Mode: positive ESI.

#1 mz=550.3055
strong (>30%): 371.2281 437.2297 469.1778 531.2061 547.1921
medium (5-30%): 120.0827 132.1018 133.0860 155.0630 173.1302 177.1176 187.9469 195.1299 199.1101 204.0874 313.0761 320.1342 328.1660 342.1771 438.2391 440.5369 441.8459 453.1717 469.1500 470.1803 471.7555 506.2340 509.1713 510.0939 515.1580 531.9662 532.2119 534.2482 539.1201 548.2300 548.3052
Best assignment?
Best ion formula, uncertain: C22H48NO14+. A better scan would help confirm this. Some main peaks are unassigned, so the spectrum may be mixed. RT = 2.4 min

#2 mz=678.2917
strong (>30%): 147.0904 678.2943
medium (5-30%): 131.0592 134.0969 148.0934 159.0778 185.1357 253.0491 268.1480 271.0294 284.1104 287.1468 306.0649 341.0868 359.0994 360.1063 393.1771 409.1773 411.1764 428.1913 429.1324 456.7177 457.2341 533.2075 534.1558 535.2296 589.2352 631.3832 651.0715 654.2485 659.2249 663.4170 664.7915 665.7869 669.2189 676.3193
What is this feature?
Fragments with one fitting formula: 147.0904 C9H11N2+, 131.0592 C8H7N2+. No formula scored well. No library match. RT = 2.4 min

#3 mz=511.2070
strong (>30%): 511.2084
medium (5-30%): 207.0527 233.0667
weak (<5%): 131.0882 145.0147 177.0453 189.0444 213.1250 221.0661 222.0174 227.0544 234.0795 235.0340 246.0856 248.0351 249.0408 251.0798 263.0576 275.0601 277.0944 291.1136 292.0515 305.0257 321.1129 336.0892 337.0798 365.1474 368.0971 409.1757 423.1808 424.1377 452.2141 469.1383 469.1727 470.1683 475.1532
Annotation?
Precursor loses C6H10O4 to 365.1474. No formula scored well. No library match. RT = 2.7 min

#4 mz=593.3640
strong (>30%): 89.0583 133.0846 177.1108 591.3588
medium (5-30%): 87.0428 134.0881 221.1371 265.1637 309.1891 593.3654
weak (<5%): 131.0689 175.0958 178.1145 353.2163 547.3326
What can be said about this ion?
Fragments with one fitting formula: 89.0583 C4H9O2+, 87.0428 C4H7O2+. No formula scored well. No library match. RT = 3.0 min

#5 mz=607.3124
strong (>30%): 359.1592 607.3112 [C33H43N4O7+ (precursor)]
medium (5-30%): 180.1005 [C10H14NO2+] 271.1432 [C16H19N2O2+] 299.1360 [C17H19N2O3+] 331.1624 [C18H23N2O4+] 334.1972 343.1736 345.1795 [C19H25N2O4+] 358.1519 [C22H20N3O2+] 360.1608 464.2184 [C31H30NO3+ (loss of C2H13N3O4)] 465.2217 [C28H33O6+ (loss of C5H10N4O)] 466.2352 [C31H32NO3+ (loss of C2H11N3O4)] 467.2376 [C28H35O6+ (loss of C5H8N4O)] 468.2469 482.2303 [C31H32NO4+ (loss of C2H11N3O3)] 483.2341 [C28H35O7+ (loss of C5H8N4)] 484.2310 [C27H34NO7+ (loss of C6H9N3)] 589.2864 590.2961 591.3183
weak (<5%): 226.1057 [C11H16NO4+] 347.1872 438.2036 583.3157 592.3175
Annotation?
Best ion formula, uncertain: C33H43N4O7+. Estimated probability 0.59. RT = 3.5 min

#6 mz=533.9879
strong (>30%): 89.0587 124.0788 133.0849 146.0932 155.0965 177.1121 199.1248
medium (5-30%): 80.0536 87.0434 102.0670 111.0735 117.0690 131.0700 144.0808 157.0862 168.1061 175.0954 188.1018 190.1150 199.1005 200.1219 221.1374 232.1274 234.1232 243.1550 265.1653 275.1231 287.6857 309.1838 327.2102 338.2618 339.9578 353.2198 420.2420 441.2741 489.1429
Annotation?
Fragments with one fitting formula: 131.0700 C6H11O3+, 117.0690 C9H9+, 89.0587 C4H9O2+, 87.0434 C4H7O2+. No formula scored well. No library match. RT = 3.8 min

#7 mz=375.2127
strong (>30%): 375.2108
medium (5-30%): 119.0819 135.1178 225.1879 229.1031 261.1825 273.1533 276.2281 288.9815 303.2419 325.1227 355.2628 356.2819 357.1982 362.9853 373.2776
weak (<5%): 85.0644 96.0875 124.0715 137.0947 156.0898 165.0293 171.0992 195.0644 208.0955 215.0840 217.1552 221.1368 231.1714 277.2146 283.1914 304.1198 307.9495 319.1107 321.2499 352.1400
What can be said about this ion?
Best ion formula, uncertain: C20H32NaO5+. RT = 3.9 min

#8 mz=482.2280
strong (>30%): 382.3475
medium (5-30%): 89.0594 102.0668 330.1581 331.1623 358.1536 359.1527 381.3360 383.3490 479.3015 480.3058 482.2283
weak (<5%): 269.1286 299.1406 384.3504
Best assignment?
Best ion formula, uncertain: C26H32N3O6+. A better scan would help confirm this. Some main peaks are unassigned, so the spectrum may be mixed. RT = 3.9 min

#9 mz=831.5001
strong (>30%): 427.2459 [C26H35O5+]
medium (5-30%): 428.2487 429.2592
weak (<5%): 405.2673 425.2379 430.2617
Which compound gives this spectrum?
Best ion formula, uncertain: C48H72NaO10+. A better scan would help confirm this. Estimated probability 0.89. RT = 4.0 min

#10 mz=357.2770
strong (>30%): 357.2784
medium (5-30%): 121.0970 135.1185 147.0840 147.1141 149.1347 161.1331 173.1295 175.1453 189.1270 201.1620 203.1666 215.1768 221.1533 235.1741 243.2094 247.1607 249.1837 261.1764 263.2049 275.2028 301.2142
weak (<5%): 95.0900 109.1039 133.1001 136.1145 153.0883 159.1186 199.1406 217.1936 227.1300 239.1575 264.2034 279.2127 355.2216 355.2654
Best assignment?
The ion is C24H37O2+. RT = 4.1 min

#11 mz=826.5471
strong (>30%): 351.2311 [C24H31O2+] 369.2426 [C27H31N+•] 387.2524 405.2631 [C27H35NO2+•] 422.2896 [C24H40NO5+] 427.2453 [C26H35O5+]
medium (5-30%): 305.2244 [C23H29+] 323.2363 [C23H31O+] 352.2346 370.2449 388.2540 406.2656 423.2943 428.2514 626.3661 [C36H52NO8+] 626.8680 627.3716 826.5453 [C48H76NO10+ (precursor)]
weak (<5%): 197.1313 [C15H17+] 389.2621
What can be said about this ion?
Tentatively 3a-7,12-diketo-cholanic-acid, CC(CCC(=O)O)C1CCC2C3C(=O)CC4CC(O)CCC4(C)C3CC(=O)C12C or a related isomer (C24H36O5, [2M+NH4]+). Likely class: Steroids and steroid derivatives. Another ion of the same compound would help confirm this. Estimated probability 0.65. RT = 4.1 min

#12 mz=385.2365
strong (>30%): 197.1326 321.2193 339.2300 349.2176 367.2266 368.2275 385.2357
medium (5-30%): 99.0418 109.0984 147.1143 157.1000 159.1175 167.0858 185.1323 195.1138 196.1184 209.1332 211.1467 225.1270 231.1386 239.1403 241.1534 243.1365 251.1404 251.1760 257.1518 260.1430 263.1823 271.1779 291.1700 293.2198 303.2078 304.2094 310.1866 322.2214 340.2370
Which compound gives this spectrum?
The ion is C24H33O4+. A better scan would help confirm this. RT = 4.2 min

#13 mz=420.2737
strong (>30%): 367.2262 [C24H31O3+ (loss of 2 H2O + NH3)] 385.2361 [C24H33O4+ (loss of H2O + NH3)] 403.2431 [C24H35O5+ (loss of NH3)]
medium (5-30%): 131.0813 139.1076 158.1070 161.1342 169.0899 177.1133 197.1252 210.1339 213.1263 [C15H17O+] 214.1252 220.1136 221.1332 227.1372 241.1190 309.2303 318.1552 321.2177 [C23H29O+ (loss of CH9NO4)] 327.1929 [C21H27O3+ (loss of C3H11NO2)] 331.1995 337.0973 339.2322 340.2309 349.2203 [C20H31NO4+•] 351.2328 368.2320 369.2368 386.2392 387.2390 396.1699 404.2547 405.2594 409.2869 420.2766
Identity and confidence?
Ion C24H38NO5+, likely [M+NH4]+ of C24H34O5; structure open. Likely class: Steroids and steroid derivatives. Estimated probability 0.81. RT = 4.2 min.
Structure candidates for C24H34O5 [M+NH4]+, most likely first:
  CC(CCC(=O)O)C1CCC2C3CC(=O)C4CC(=O)CCC4(C)C3CC(=O)C12C, p=0.19
  3,12,15-Trioxo-5beta-cholan-24-oic Acid, CC(CCC(=O)O)C1CC(=O)C2C3CCC4CC(=O)CCC4(C)C3CC(=O)C12C, p=0.05
  Dehydrocholic acid, CC(CCC(=O)O)C1CCC2C3C(=O)CC4CC(=O)CCC4(C)C3CC(=O)C12C, p=0.04
  something else, p=0.72

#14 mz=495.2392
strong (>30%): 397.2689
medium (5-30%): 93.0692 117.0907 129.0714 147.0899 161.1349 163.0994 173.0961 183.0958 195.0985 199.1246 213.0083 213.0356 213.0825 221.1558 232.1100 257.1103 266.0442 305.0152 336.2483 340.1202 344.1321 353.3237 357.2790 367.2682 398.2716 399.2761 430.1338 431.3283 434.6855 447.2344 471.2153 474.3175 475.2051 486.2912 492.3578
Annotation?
Precursor loses CH4S to 447.2344. Fragments with one fitting formula: 147.0899 C9H11N2+, 117.0907 C6H13O2+, 93.0692 C7H9+. No formula scored well. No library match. RT = 4.3 min

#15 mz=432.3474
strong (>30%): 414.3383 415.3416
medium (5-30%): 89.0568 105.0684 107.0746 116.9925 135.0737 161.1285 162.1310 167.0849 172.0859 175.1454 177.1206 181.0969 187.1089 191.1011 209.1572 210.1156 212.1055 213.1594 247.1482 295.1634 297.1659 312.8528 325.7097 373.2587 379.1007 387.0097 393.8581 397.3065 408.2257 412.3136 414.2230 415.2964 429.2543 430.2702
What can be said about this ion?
Best ion formula, uncertain: C27H46NO3+. RT = 4.3 min

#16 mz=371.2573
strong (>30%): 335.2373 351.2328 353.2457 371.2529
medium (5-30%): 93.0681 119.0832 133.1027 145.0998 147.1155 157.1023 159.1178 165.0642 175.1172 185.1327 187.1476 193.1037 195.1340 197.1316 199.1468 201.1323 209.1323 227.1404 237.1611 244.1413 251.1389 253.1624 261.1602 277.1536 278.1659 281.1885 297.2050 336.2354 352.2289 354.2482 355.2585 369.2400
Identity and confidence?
Ion C24H35O3+, likely [M+H-2H2O]+ of C24H38O5; structure open. RT = 4.3 min

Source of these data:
Species: Homo sapiens
MS platform: maXis
Study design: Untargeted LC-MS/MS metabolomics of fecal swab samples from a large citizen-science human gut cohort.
Material: feces
Extract: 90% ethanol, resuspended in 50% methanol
Clinical group: unhealthy (not otherwise specified)
Title: AmericanGut3K dataset
Accession: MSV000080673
